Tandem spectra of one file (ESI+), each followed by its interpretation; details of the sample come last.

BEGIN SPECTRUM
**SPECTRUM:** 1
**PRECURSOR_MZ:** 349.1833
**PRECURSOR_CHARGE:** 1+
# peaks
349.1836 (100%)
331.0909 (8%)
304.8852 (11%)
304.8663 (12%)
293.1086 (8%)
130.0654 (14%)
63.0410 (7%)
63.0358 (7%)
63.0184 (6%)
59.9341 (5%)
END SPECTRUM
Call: The ion is C14H30NaO8+. Another ion of the same compound would help confirm this. Retention time: 221 s. Collision energy 55.

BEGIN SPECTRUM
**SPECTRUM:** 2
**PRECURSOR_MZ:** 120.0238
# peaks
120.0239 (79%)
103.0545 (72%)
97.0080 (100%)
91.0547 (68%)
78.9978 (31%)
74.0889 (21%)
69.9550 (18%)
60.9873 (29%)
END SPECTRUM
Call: Formula: undetermined. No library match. Retention time: 220 s. Collision energy 55.

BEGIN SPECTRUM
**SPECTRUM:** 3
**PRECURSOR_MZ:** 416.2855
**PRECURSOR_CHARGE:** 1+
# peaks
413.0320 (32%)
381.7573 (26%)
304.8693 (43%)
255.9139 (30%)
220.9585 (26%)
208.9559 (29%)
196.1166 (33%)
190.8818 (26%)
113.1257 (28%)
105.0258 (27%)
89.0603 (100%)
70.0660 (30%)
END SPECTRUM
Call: Ion formula probably C18H42NO9+. A better scan would help confirm this. Much of the strong signal is not assigned to this ion. Retention time: 219 s. Collision energy 55.

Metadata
Organism or sample type: Bacteroides thetaiotaomicron
MS platform: Thermo Q-Exactive HF
Treatment: 13C-labelled inulin tracer
Method: Fmoc-derivatization-LC-HRMS
Strain: ATCC 29148
Time: 24 h
Material: microbial cells
Project: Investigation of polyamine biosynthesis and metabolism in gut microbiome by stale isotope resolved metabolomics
